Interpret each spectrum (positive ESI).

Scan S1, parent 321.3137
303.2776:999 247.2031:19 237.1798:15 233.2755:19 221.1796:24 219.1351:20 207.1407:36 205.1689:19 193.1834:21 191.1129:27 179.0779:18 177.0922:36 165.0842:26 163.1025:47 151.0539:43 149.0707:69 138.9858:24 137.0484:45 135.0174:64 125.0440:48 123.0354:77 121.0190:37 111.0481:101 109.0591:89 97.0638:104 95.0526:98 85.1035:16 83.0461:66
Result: Ion formula C22H41O+; adduct and structure open. A better scan would help confirm this. Some main peaks are unassigned, so the spectrum may be mixed. RT = 13.6 min

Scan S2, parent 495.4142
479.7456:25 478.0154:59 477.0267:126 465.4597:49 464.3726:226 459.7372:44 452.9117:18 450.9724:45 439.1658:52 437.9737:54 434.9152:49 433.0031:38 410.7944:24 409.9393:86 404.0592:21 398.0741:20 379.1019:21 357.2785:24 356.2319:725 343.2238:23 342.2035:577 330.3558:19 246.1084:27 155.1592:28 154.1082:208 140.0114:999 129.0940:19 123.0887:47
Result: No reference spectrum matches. Formula: undetermined. Neutral losses: CH5N to 464.3726. By mass alone: 154.1082 C6H12N5+. RT = 1.1 min

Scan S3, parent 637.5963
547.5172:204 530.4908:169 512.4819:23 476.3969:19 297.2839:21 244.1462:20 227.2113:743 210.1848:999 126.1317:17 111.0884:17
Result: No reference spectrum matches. Ranked ion formulas (unconfirmed): C38H77N4O3+ (score 0.09, explains 85%). RT = 14.8 min

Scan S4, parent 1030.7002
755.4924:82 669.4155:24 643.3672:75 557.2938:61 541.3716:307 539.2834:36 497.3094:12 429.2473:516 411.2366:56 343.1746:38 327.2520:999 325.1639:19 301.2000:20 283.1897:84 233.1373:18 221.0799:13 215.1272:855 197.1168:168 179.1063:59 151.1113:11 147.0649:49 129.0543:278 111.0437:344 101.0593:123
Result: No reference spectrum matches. Formula: undetermined. By mass alone: 129.0543 C6H9O3+, 111.0437 C6H7O2+. RT = 12.2 min

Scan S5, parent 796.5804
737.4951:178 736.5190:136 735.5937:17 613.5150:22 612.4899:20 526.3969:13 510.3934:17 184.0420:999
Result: Best ion formula, uncertain: C45H83NO8P+. RT = 19.3 min

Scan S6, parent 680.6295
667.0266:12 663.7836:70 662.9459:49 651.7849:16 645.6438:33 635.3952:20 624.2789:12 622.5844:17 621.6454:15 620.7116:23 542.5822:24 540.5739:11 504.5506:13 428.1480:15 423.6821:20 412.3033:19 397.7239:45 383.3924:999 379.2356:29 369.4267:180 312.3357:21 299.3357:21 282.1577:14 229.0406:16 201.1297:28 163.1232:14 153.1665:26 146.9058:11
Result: Best ion formula, uncertain: C46H82NO2+. A better scan would help confirm this. Some main peaks are unassigned, so the spectrum may be mixed. RT = 28.5 min

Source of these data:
Sample origin: Homo sapiens
Instrument: LTQ Velos ETD
Material: blood plasma
Method: LC-MS/MS lipidomics positive mode
Clinical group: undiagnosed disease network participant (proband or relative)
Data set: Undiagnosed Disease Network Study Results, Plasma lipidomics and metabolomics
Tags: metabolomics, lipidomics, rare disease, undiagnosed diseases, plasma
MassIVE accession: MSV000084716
